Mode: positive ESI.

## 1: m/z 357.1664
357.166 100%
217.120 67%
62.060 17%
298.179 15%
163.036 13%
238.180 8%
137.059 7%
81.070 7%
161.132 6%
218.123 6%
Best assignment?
Tentative composition C19H26NaO5+. (p = 0.84). RT = 312 s.
Peak assignments: m/z 81.070 C6H9+; m/z 137.059 C8H9O2+; m/z 161.132 C12H17+; m/z 163.036 C7H8NaO3+; m/z 217.120 C12H18NaO2+; m/z 357.166 precursor

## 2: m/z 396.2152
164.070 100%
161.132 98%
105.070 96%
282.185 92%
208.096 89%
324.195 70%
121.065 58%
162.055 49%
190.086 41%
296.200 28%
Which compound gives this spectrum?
Tentative composition C24H30NO4+. (p = 0.56). RT = 312 s.
Peak assignments: m/z 105.070 C8H9+; m/z 121.065 C8H9O+; m/z 161.132 C12H17+; m/z 162.055 C9H8NO2+; m/z 164.070 C9H10NO2+; m/z 190.086 C11H12NO2+; m/z 208.096 C11H14NO3+; m/z 282.185 C19H24NO+; m/z 296.200 C20H26NO+; m/z 324.195 C21H26NO2+ (C3H4O2 lost)

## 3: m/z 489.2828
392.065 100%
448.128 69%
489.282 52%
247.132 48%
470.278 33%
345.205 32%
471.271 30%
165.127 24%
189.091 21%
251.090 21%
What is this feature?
The ion is C28H41O7+. A better scan would help confirm this. (p = 0.96). RT = 312 s.
Peak assignments: m/z 165.127 C11H17O+; m/z 189.091 C12H13O2+; m/z 247.132 C15H19O3+; m/z 251.090 C13H15O5+; m/z 345.205 C21H29O4+; m/z 489.282 precursor

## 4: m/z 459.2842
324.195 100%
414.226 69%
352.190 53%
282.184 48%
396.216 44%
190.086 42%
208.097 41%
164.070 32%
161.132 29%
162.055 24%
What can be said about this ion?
Tentative composition C26H39N2O5+. (p = 0.77). RT = 312 s.
Peak assignments: m/z 161.132 C12H17+; m/z 162.055 C9H8NO2+; m/z 164.070 C9H10NO2+; m/z 190.086 C11H12NO2+; m/z 208.097 C11H14NO3+; m/z 282.184 C19H24NO+; m/z 324.195 C21H26NO2+; m/z 396.216 C24H30NO4+ (C2H9NO lost); m/z 414.226 C24H32NO5+ (C2H7N lost)

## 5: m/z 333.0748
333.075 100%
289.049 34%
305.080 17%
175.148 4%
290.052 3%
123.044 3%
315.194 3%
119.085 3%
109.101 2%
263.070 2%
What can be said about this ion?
Likely formula C20H12O5 ([M+H]+, ion C20H13O5+). (p = 0.80). RT = 313 s.
Peak assignments: m/z 263.070 C17H11O3+ (C3H2O2 lost); m/z 305.080 C19H13O4+ (CO lost); m/z 333.075 precursor
Candidates for C20H12O5 [M+H]+, with the chance of each: 1,4,9-trihydroxy-1,2-dihydroperylene-3,10-dione, O=c1ccc2c3c(c4ccc(O)c5c(=O)ccc2c45)C(O)CC(O)=c13, p=0.11; other, p=0.89

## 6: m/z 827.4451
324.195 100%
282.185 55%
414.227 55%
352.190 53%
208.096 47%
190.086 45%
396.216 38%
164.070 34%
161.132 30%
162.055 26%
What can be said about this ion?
Tentative composition C48H63N2O10+. (p = 0.77). RT = 313 s.
Peak assignments: m/z 161.132 C12H17+; m/z 162.055 C9H8NO2+; m/z 164.070 C9H10NO2+; m/z 190.086 C11H12NO2+; m/z 208.096 C11H14NO3+; m/z 282.185 C19H24NO+; m/z 324.195 C21H26NO2+; m/z 352.190 C22H26NO3+; m/z 396.216 C24H30NO4+; m/z 414.227 C24H32NO5+

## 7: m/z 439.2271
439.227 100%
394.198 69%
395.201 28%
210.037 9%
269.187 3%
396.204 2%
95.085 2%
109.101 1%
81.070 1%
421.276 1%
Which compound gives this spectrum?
Likely formula C24H33NO5 ([M+Na]+, ion C24H33NNaO5+). The selected precursor is its M+1 isotope peak. (p = 0.86). RT = 314 s

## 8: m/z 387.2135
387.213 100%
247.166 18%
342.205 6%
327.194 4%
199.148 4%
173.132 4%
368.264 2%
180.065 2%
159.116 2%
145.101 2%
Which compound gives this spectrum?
Likely formula C21H32O5 ([M+Na]+, ion C21H32NaO5+). (p = 0.75). RT = 315 s.
Peak assignments: m/z 145.101 C11H13+; m/z 159.116 C12H15+; m/z 173.132 C13H17+; m/z 199.148 C15H19+; m/z 247.166 C14H24NaO2+; m/z 327.194 C21H27O3+ (H5NaO2 lost); m/z 387.213 precursor

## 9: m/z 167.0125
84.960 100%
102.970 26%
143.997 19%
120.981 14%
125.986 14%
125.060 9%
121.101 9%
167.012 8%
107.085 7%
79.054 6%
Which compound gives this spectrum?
Likely inorganic or metal-containing ion. (p = 0.80). RT = 315 s

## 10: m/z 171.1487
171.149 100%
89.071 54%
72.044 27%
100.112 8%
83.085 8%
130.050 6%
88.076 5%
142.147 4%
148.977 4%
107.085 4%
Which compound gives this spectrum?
Tentatively 3-Cyclohexyl-1,1-dimethylurea, CN(C)C(=O)NC1CCCCC1 (C9H18N2O, [M+H]+). (p = 0.60). RT = 315 s.
Peak assignments: m/z 72.044 C3H6NO+ (C6H13N lost); m/z 83.085 C6H11+ (C3H8N2O lost); m/z 88.076 C4H10NO+ (C5H9N lost); m/z 89.071 C3H9N2O+ (C6H10 lost); m/z 100.112 C6H14N+ (C3H5NO lost); m/z 107.085 C8H11+ (CH8N2O lost); m/z 171.149 precursor
Candidates for C9H18N2O [M+H]+, with the chance of each: 3-Cyclohexyl-1,1-dimethylurea, CN(C)C(=O)NC1CCCCC1, p=0.60; other, p=0.40

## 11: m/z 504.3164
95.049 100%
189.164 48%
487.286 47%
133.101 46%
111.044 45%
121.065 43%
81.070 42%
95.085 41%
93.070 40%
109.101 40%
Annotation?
Tentative composition C25H46NO9+. Another ion of the same compound would help confirm this. (p = 0.84). RT = 316 s.
Peak assignments: m/z 81.070 C6H9+; m/z 93.070 C7H9+; m/z 95.049 C6H7O+; m/z 95.085 C7H11+; m/z 109.101 C8H13+; m/z 111.044 C6H7O2+; m/z 121.065 C8H9O+; m/z 133.101 C10H13+; m/z 189.164 C14H21+

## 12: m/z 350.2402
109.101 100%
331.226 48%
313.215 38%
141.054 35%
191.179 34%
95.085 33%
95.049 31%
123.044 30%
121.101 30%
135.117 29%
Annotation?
Likely formula C21H32O4 ([M+H]+, ion C21H33O4+). The selected precursor is its M+1 isotope peak. (p = 0.71). RT = 316 s

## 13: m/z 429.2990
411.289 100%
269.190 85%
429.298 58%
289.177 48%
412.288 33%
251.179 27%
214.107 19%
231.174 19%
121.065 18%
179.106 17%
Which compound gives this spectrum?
Likely formula C27H40O4 ([M+H]+, ion C27H41O4+). (p = 0.80). RT = 316 s.
Peak assignments: m/z 121.065 C8H9O+; m/z 179.106 C11H15O2+; m/z 231.174 C16H23O+; m/z 251.179 C19H23+; m/z 269.190 C19H25O+; m/z 411.289 C27H39O3+ (H2O lost); m/z 429.298 precursor

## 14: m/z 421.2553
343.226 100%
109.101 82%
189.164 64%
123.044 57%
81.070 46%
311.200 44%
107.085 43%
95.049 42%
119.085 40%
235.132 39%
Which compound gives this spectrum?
Fragments with one fitting formula: 123.044 C7H7O2+, 119.085 C9H11+, 109.101 C8H13+, 107.085 C8H11+, 95.049 C6H7O+, 81.070 C6H9+. No formula scored well. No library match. RT = 317 s

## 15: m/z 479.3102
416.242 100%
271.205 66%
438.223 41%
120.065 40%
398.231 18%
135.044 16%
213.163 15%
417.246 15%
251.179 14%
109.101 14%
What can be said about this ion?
Fragments with one fitting formula: 120.065 C4H10NO3+, 109.101 C8H13+. No formula scored well. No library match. RT = 318 s

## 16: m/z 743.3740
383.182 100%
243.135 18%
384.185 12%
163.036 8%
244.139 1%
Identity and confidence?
Tentative composition C42H56NaO10+. Class: Naphthopyrans. (p = 0.87). RT = 319 s.
Peak assignments: m/z 163.036 C7H8NaO3+; m/z 243.135 C14H20NaO2+; m/z 383.182 C21H28NaO5+

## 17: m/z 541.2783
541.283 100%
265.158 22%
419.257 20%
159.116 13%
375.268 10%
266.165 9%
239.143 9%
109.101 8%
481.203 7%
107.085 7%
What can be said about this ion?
Tentative formulas, best first: C31H41O8+ 0.83. Under C31H41O8+: fragment formulas: 419.257 C28H35O3+, 375.268 C27H35O+, 265.158 C19H21O+, 239.143 C17H19O+, 159.116 C12H15+, 109.101 C8H13+, 107.085 C8H11+. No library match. RT = 319 s

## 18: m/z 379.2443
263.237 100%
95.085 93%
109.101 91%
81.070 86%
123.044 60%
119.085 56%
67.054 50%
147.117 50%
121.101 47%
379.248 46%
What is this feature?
Tentative composition C20H36NaO5+. Another ion of the same compound would help confirm this. (p = 0.89). RT = 320 s.
Peak assignments: m/z 67.054 C5H7+; m/z 81.070 C6H9+; m/z 95.085 C7H11+; m/z 109.101 C8H13+; m/z 119.085 C9H11+; m/z 123.044 C7H7O2+; m/z 147.117 C11H15+; m/z 263.237 C18H31O+; m/z 379.248 precursor

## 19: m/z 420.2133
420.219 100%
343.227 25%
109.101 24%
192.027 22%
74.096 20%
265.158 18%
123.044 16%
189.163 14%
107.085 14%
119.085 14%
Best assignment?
Fragments with one fitting formula: 123.044 C7H7O2+, 119.085 C9H11+, 109.101 C8H13+, 107.085 C8H11+, 74.096 C4H12N+. Tentative formulas, best first: C19H35NO7P+ 0.13. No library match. RT = 320 s

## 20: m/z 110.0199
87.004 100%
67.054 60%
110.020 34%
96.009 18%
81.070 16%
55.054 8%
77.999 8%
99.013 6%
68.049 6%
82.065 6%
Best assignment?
No formula scored well. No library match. RT = 321 s

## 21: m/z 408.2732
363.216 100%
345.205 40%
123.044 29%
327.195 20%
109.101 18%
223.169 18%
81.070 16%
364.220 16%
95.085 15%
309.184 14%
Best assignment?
Tentative composition C23H38NO5+. (p = 0.57). RT = 323 s.
Peak assignments: m/z 81.070 C6H9+; m/z 95.085 C7H11+; m/z 109.101 C8H13+; m/z 123.044 C7H7O2+; m/z 223.169 C14H23O2+; m/z 309.184 C21H25O2+ (C2H13NO3 lost); m/z 327.195 C21H27O3+ (C2H11NO2 lost); m/z 345.205 C21H29O4+ (C2H9NO lost); m/z 363.216 C21H31O5+ (C2H7N lost)

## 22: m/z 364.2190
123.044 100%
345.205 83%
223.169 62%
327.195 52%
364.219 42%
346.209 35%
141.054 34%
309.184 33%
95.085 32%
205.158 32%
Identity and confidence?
Likely formula C21H30O5 ([M+H]+, ion C21H31O5+). The selected precursor is its M+1 isotope peak. (p = 0.71). RT = 323 s

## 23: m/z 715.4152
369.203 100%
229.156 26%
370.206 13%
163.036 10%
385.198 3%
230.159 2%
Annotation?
Tentative composition C42H60NaO8+. (p = 0.69). RT = 324 s.
Peak assignments: m/z 163.036 C7H8NaO3+; m/z 229.156 C14H22NaO+; m/z 369.203 C21H30NaO4+

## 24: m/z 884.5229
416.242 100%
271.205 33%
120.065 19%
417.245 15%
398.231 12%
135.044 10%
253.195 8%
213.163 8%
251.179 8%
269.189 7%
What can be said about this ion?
Fragments with one fitting formula: 120.065 C4H10NO3+. No formula scored well. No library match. RT = 324 s

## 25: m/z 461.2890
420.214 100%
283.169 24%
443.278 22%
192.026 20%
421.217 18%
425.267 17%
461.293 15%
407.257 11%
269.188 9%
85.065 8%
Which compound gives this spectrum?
Likely formula C27H40O6 ([M+H]+, ion C27H41O6+). Much of the strong signal is not assigned to this ion. RT = 326 s

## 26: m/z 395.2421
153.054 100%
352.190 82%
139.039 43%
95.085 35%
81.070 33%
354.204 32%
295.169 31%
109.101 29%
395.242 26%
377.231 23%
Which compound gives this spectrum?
Likely formula C22H34O6 ([M+H]+, ion C22H35O6+). Class: Prenol lipids. (p = 0.89). RT = 326 s.
Peak assignments: m/z 81.070 C6H9+; m/z 95.085 C7H11+; m/z 109.101 C8H13+; m/z 139.039 C7H7O3+; m/z 153.054 C8H9O3+; m/z 295.169 C20H23O2+; m/z 354.204 C19H30O6+•; m/z 377.231 C22H33O5+ (H2O lost); m/z 395.242 precursor

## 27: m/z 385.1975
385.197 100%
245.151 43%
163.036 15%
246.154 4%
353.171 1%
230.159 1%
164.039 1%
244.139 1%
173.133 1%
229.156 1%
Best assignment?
Likely formula C21H30O5 ([M+Na]+, ion C21H30NaO5+). (p = 0.72). RT = 327 s.
Peak assignments: m/z 163.036 C7H8NaO3+; m/z 245.151 C14H22NaO2+; m/z 385.197 precursor
Candidates for C21H30O5 [M+Na]+, with the chance of each: Talarolutin A, CC1CC(=O)C2=C(O1)OC1(C)CCC3C(C)(C)C(O)CC(=O)C3(C)C1C2, p=0.06; CC1CC(=O)C2=C(O1)OC1(C)CCC3(O)C(C)(C)CCC(=O)C3(C)C1C2, p=0.04; other, p=0.90

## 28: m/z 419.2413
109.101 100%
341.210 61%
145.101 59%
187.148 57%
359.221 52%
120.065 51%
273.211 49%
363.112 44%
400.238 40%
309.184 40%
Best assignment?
Tentative composition C24H35O6+. A better scan would help confirm this. (p = 0.90). RT = 329 s.
Peak assignments: m/z 109.101 C8H13+; m/z 145.101 C11H13+; m/z 187.148 C14H19+; m/z 309.184 C21H25O2+; m/z 341.210 C22H29O3+ (C2H6O3 lost); m/z 359.221 C22H31O4+ (C2H4O2 lost)
Candidates, with the chance of each: Skeletocutin E, CC1=C(CCCCCCCCCCCCCCC2=C(C)C(=O)OC2=O)C(=O)OC1=O as [M+H]+, p=0.19; Skeletocutin J, CC1=C(CCCCCCCCCCCCCCC=C(CC(=O)O)C(=O)O)C(=O)OC1=O as [M+H-H2O]+, p=0.03; CC(C)C1=CC23CCC4C(C)(C(=O)O)CCCC4(C)C2CC1C(C(=O)O)C3C(=O)O as [M+H]+, p=0.03; other, p=0.75

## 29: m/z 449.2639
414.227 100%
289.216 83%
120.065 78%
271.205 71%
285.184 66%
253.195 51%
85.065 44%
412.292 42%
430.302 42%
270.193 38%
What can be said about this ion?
Tentative composition C24H37N2O6+. (p = 0.83). RT = 329 s.
Peak assignments: m/z 85.065 C5H9O+; m/z 120.065 C4H10NO3+; m/z 253.195 C19H25+; m/z 271.205 C19H27O+; m/z 285.184 C19H25O2+; m/z 289.216 C19H29O2+; m/z 414.227 C24H32NO5+ (H2O + NH3 lost)

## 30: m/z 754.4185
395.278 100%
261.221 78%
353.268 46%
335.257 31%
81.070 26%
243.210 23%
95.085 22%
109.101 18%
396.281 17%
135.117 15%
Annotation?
Fragments with one fitting formula: 135.117 C10H15+, 109.101 C8H13+, 95.085 C7H11+, 81.070 C6H9+. Tentative formulas, best first: C39H64NO11S+ 0.08. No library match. RT = 331 s

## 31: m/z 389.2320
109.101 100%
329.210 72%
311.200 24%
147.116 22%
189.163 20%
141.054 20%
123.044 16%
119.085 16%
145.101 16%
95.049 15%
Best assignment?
Likely formula C23H32O5 ([M+H]+, ion C23H33O5+). Class: Prenol lipids. (p = 0.89). RT = 331 s.
Peak assignments: m/z 95.049 C6H7O+; m/z 109.101 C8H13+; m/z 119.085 C9H11+; m/z 123.044 C7H7O2+; m/z 141.054 C7H9O3+; m/z 145.101 C11H13+; m/z 147.116 C11H15+; m/z 189.163 C14H21+; m/z 311.200 C21H27O2+ (C2H6O3 lost); m/z 329.210 C21H29O3+ (C2H4O2 lost)
Candidates for C23H32O5 [M+H]+, with the chance of each: Tricycloalternarene b, CC(=O)OCC(C)=CCCC(C)C1=CCC2(C)OC3=C(CC12)C(=O)C(O)CC3, p=0.11; CC(=O)OC(C)(C)C=CCC(C)C1=CCC2(C)OC3=C(CC12)C(=O)C(O)CC3 (in silico), p=0.04; CC(=O)OCC(C)=CCCC(C)C1=CCC2(C)OC3=C(CC12)C(=O)CCC3O (in silico), p=0.04; other, p=0.81

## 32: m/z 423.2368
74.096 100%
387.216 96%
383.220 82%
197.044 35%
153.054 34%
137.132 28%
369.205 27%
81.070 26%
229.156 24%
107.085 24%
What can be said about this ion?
Likely formula C23H34O7 ([M+H]+, ion C23H35O7+). (p = 0.75). RT = 332 s.
Peak assignments: m/z 81.070 C6H9+; m/z 107.085 C8H11+; m/z 137.132 C10H17+; m/z 153.054 C8H9O3+; m/z 197.044 C9H9O5+; m/z 369.205 C23H29O4+ (3 H2O lost); m/z 387.216 C23H31O5+ (2 H2O lost)

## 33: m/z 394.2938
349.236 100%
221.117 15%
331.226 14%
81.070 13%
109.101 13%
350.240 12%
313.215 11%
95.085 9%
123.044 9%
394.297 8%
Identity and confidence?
Tentative composition C23H40NO4+. (p = 0.77). RT = 332 s.
Peak assignments: m/z 81.070 C6H9+; m/z 95.085 C7H11+; m/z 109.101 C8H13+; m/z 123.044 C7H7O2+; m/z 221.117 C13H17O3+; m/z 313.215 C21H29O2+ (C2H11NO2 lost); m/z 331.226 C21H31O3+ (C2H9NO lost); m/z 349.236 C21H33O4+ (C2H7N lost); m/z 394.297 precursor

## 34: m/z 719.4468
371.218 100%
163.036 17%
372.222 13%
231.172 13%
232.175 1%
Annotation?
Tentative composition C42H64NaO8+. (p = 0.67). RT = 333 s.
Peak assignments: m/z 163.036 C7H8NaO3+; m/z 231.172 C14H24NaO+; m/z 371.218 C21H32NaO4+

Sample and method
Sample origin: Alternaria
Instrument: Q Exactive
Extract: ethyl acetate
Method: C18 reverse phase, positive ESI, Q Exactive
Time: 3 weeks
Material: fungal culture extract
Project: Chemical and Genetic Fungal Diversity
Accession: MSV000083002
